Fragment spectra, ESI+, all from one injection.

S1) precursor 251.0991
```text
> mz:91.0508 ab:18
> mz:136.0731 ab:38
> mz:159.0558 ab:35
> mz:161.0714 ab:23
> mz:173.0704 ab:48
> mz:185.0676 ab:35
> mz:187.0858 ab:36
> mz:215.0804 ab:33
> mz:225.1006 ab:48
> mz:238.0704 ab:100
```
Likely formula C12H14N2O4 ([M+H]+, ion C12H15N2O4+). A better scan would help confirm this. Observed at 179 s.
Ranked candidates for C12H14N2O4 [M+H]+: 0.14 2-(furan-2-yl)-5-(2S,3S,4-trihydroxybutyl)pyrazine, OCC(O)C(O)Cc1cnc(-c2ccco2)cn1; 0.10 2-(furan-2-yl)-6-(2S,3S,4-trihydroxybutyl)pyrazine, OCC(O)C(O)Cc1cncc(-c2ccco2)n1; 0.04 OCC(O)C(O)C(O)c1cnc2ccccc2n1; 0.72 something else
Fragment ions: 215.0804 C12H11N2O2+ (2 H2O lost); 187.0858 C11H11N2O+ (CH2O2 + H2O lost); 173.0704 C10H9N2O+ (C2H6O3 lost); 161.0714 C9H9N2O+ (C3H6O3 lost); 159.0558 C9H7N2O+ (C3H8O3 lost); 91.0508 C2H7N2O2+ (C10H8O2 lost)

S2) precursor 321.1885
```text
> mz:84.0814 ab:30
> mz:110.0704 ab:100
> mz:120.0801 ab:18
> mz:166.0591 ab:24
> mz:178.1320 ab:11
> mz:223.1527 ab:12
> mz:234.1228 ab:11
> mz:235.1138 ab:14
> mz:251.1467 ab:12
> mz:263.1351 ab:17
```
Small ions: 84.0814 C5H10N+. No formula scored well. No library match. Observed at 177 s.

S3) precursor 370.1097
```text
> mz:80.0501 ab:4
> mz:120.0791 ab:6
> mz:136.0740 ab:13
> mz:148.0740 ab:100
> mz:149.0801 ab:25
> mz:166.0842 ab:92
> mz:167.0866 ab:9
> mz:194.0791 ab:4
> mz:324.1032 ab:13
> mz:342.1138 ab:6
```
Precursor loses CH2O2 to 324.1032. Candidate ion formulas, none certain: C20H17FNO5+, score 0.12. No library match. Observed at 184 s.

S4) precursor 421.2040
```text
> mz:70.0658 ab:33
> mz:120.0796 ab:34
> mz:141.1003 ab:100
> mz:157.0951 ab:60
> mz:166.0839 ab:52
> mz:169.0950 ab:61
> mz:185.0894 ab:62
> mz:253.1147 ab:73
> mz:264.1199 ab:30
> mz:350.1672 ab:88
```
Likely formula C20H28N4O6 ([M+H]+, ion C20H29N4O6+). A better scan would help confirm this. Observed at 186 s.
Ranked candidates for C20H28N4O6 [M+H]+: 0.19 CC(N)C(=O)N1CCCC1C(=O)NC(CO)C(=O)NC(Cc1ccccc1)C(=O)O (in silico); 0.81 something else
Fragment ions: 350.1672 C17H24N3O5+ (C3H5NO lost); 185.0894 C8H13N2O3+; 169.0950 C8H13N2O2+; 157.0951 C7H13N2O2+; 141.1003 C7H13N2O+; 120.0796 C8H10N+; 70.0658 C4H8N+

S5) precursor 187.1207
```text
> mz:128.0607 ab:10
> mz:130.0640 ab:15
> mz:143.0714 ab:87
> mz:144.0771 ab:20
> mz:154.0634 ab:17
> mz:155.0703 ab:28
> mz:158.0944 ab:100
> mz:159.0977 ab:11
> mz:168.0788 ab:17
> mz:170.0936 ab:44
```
[M+H]+ of C12H14N2; best candidate, uncertain: Tetrahydroharman, CC1NCCc2c1[nH]c1ccccc21. Observed at 179 s.
Ranked candidates for C12H14N2 [M+H]+: 0.63 Tetrahydroharman, CC1NCCc2c1[nH]c1ccccc21; 0.06 1-methyl-2,3,4,5-tetrahydro-1H-pyrido[4,3-b]indole, CC1NCCc2[nH]c3ccccc3c21; 0.31 something else
Fragment ions: 170.0936 C12H12N+ (NH3 lost); 158.0944 C11H12N+ (CH3N lost); 130.0640 C9H8N+ (C3H7N lost)

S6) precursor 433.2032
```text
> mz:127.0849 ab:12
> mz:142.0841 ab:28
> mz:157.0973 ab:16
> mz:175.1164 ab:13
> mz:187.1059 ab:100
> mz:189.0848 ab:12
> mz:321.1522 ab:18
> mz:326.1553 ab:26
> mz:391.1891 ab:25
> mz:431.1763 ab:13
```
No formula scored well. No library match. Observed at 174 s.

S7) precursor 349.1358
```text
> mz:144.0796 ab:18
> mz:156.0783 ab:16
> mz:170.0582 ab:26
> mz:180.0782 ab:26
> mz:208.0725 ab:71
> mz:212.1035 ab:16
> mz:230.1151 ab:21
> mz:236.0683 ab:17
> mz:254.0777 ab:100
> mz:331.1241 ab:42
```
Tentative composition C17H21N2O6+. A better scan would help confirm this. Observed at 181 s.
Fragment ions: 331.1241 C17H19N2O5+ (H2O lost); 236.0683 C15H10NO2+ (C2H11NO4 lost); 230.1151 C14H16NO2+ (C3H5NO4 lost); 180.0782 C13H10N+ (C4H11NO6 lost); 170.0582 C11H8NO+ (C6H13NO5 lost); 156.0783 C11H10N+ (C6H11NO6 lost); 144.0796 C10H10N+

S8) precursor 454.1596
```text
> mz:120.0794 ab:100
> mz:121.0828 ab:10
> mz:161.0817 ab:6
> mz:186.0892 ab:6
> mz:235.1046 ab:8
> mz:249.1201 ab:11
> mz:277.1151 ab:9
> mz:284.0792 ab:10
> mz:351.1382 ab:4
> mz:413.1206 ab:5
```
Likely formula C20H27N3O7S ([M+H]+, ion C20H28N3O7S+). Class: Carboxylic acids and derivatives. Observed at 180 s.
Ranked candidates for C20H27N3O7S [M+H]+: 0.16 C=CC[S+]([O-])CC(NC(=O)C(Cc1ccccc1)NC(=O)CCC(N)C(=O)O)C(=O)O (in silico); 0.84 something else
Fragment ions: 284.0792 C9H18NO7S+ (C11H10N2 lost); 277.1151 C14H17N2O4+ (C6H11NO3S lost); 249.1201 C13H17N2O3+; 235.1046 C12H15N2O3+; 186.0892 C12H12NO+; 161.0817 C7H13O4+; 120.0794 C8H10N+

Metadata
Source given for the study: food metagenome
Acquired on: maXis
Preparation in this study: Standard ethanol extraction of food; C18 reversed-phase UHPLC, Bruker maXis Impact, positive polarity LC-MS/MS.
Method: C18 RP-UHPLC, maXis Impact, positive LC-MS/MS
Extract: ethanol
Material: Peanut_butter
Data set: GFOP - Food - Plate13 complex
Keywords: Global FoodOmics, GFOP, food, complex foods, metabolome, microbiome
